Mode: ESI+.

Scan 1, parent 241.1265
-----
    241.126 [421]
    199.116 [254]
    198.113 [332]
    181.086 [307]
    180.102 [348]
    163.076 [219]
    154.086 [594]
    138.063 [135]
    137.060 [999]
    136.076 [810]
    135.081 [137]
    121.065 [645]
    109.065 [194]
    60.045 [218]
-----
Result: Ion formula C12H18NO4+; adduct and structure open. The selected precursor is its M+1 isotope peak. Observed at 118 s.

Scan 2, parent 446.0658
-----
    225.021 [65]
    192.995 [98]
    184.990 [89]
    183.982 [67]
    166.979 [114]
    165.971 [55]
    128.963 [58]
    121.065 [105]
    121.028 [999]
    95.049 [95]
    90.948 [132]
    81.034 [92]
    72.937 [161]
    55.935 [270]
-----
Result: Fragments with one fitting formula: 121.065 C8H9O+, 95.049 C6H7O+, 81.034 C5H5O+. Tentative formulas, best first: C19H16N3O8S+, score 0.19. Observed at 119 s.

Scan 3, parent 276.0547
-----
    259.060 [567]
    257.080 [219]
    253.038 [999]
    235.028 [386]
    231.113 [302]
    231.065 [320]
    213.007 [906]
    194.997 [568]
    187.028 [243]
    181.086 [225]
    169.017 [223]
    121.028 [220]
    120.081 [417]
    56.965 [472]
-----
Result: Reads as metal adduct ion. Observed at 122 s.

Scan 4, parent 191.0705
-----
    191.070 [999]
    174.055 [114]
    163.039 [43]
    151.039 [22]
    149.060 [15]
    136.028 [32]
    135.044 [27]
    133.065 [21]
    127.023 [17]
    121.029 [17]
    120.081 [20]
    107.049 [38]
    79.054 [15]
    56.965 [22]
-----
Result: Reads as calcium adduct ion (CaC5H15N2O3+). Observed at 123 s.

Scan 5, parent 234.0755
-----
    234.076 [729] "C12H12NO4+ precursor"
    217.086 [433]
    217.051 [178]
    193.049 [99] "C10H9O4+ loss of C2H3N"
    191.070 [98] "C11H11O3+ loss of HNCO"
    190.086 [911] "C11H12NO2+ loss of CO2"
    189.091 [166]
    188.071 [999] "C11H10NO2+ loss of CH2O2"
    175.075 [118] "C11H11O2+ loss of CHNO2"
    162.091 [202] "C10H12NO+ loss of C2O3"
    162.055 [165] "C9H8NO2+ loss of C3H4O2"
    160.076 [131] "C10H10NO+ loss of C2H2O3"
    134.096 [106] "C9H12N+ loss of C3O4"
    56.965 [107]
-----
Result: Ion formula probably C12H12NO4+. A better scan would help confirm this. Observed at 123 s.

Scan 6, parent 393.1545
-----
    179.070 [186] "C10H11O3+"
    161.060 [209] "C10H9O2+"
    150.027 [122]
    149.023 [203] "C8H5O3+"
    137.060 [108] "C8H9O2+"
    135.044 [90] "C8H7O2+"
    133.065 [86] "C9H9O+"
    123.044 [118] "C7H7O2+"
    119.049 [259] "C8H7O+"
    113.060 [359] "C6H9O2+"
    107.049 [149] "C7H7O+"
    105.070 [76] "C8H9+"
    95.049 [999] "C6H7O+"
    79.054 [94] "C6H7+"
-----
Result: Ion formula probably C20H25O8+. Observed at 124 s.
Possible structures (probability): Vermiculine, CC(=O)CC1CCC(=O)C=CC(=O)OC(CC(C)=O)CCC(=O)C=CC(=O)O1 as [M+H]+, p=19%; Diplopyrone, CC(O)C1C=CC2OC(=O)C=CC2O1 as [2M+H]+, p=10%; Diplobifuranylone D, CC(O)C1C=CC(C2C=CC(=O)O2)O1 as [2M+H]+, p=3%; something else, p=68%

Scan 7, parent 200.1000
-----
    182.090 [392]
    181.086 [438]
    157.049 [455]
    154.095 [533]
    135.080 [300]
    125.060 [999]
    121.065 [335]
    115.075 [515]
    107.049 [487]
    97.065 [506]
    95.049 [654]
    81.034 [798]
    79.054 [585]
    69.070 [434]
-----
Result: C10H15O4+; most likely C10H14O4 as [M+H]+. No structure assigned. The selected precursor is its M+1 isotope peak. Observed at 124 s.

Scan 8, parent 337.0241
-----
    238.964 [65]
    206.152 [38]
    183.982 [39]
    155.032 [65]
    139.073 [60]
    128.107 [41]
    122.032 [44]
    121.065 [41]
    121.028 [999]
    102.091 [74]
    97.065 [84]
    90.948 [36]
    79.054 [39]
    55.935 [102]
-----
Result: Fragments with one fitting formula: 102.091 C5H12NO+, 97.065 C6H9O+. Observed at 129 s.

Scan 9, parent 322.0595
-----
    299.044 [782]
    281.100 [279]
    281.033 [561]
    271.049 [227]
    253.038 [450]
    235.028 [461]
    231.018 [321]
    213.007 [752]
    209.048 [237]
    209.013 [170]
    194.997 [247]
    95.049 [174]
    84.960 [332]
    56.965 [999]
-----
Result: Reads as calcium adduct ion (CaC13H16NO6+). Observed at 129 s.

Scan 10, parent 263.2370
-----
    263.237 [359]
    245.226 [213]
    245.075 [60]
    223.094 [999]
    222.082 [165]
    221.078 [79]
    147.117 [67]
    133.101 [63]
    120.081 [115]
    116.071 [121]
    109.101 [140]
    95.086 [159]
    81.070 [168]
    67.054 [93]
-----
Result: Neutral losses: H2O to 245.226. Fragments with one fitting formula: 147.117 C11H15+, 133.101 C10H13+, 109.101 C8H13+, 95.086 C7H11+, 81.070 C6H9+, 67.054 C5H7+. Observed at 133 s.

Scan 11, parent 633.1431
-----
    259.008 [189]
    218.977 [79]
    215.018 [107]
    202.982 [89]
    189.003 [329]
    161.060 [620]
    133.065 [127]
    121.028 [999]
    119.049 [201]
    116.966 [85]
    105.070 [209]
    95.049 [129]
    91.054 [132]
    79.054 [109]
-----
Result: Fragments with one fitting formula: 105.070 C8H9+, 95.049 C6H7O+, 91.054 C7H7+, 79.054 C6H7+. Tentative formulas, best first: C27H30NaO16+, score 0.40; C22H34O19P+, score 0.34; C29H29O16+, score 0.22. Observed at 133 s.

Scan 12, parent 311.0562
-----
    311.056 [999] "C12H16NaO6S+ precursor"
    293.211 [112]
    293.043 [22]
    275.201 [18]
    268.064 [15]
    249.107 [117]
    219.063 [46] "C10H12NaO4+ loss of C2H4O2S"
    201.052 [173] "C10H10NaO3+"
    179.070 [44] "C10H11O3+"
    136.062 [15]
    121.028 [15] "C7H5O2+"
    114.983 [37] "C2H4NaO2S+"
    95.086 [20] "C7H11+"
    81.070 [23] "C6H9+"
-----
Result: C12H16NaO6S+; most likely C12H16O6S as [M+Na]+. No structure assigned. This ion alone may not settle the call. Observed at 134 s.

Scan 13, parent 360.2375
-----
    360.238 [799] "C18H34NO6+ precursor"
    216.123 [107] "C10H18NO4+"
    162.063 [50]
    161.060 [132] "C10H9O2+"
    145.050 [54] "C6H9O4+"
    137.096 [71] "C9H13O+"
    123.117 [277] "C9H15+"
    119.049 [60] "C8H7O+"
    116.107 [999] "C6H14NO+"
    105.070 [77] "C8H9+"
    95.086 [60] "C7H11+"
    95.049 [67] "C6H7O+"
    81.070 [92] "C6H9+"
    76.076 [91] "C3H10NO+"
-----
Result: C18H34NO6+; most likely C18H33NO6 as [M+H]+. No structure assigned. A better scan would help confirm this. Observed at 136 s.

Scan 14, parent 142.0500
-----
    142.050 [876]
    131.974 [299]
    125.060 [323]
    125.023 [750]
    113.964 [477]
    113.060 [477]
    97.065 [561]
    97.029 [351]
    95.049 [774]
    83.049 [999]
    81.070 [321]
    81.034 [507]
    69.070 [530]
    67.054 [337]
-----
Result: Ion formula C6H8NO3+; adduct and structure open. Observed at 139 s.

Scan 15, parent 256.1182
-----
    256.119 [342] "C12H18NO5+ precursor"
    239.139 [320]
    211.144 [999]
    179.070 [241] "C10H11O3+ loss of C2H7NO2"
    151.075 [174] "C9H11O2+"
    137.060 [218] "C8H9O2+"
    135.044 [175] "C8H7O2+"
    133.065 [369] "C9H9O+"
    121.028 [400] "C7H5O2+"
    98.060 [419] "C5H8NO+"
    95.049 [312] "C6H7O+"
    86.096 [711] "C5H12N+"
    74.060 [238] "C3H8NO+"
    60.045 [823] "C2H6NO+"
-----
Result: Ion formula probably C12H18NO5+. Observed at 139 s.

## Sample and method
Organism: Alternaria
Mass spectrometer: Q Exactive
Time: 3 weeks
Method: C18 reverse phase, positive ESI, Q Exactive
Material: fungal culture extract
Extract: ethyl acetate
Study: Chemical and Genetic Fungal Diversity
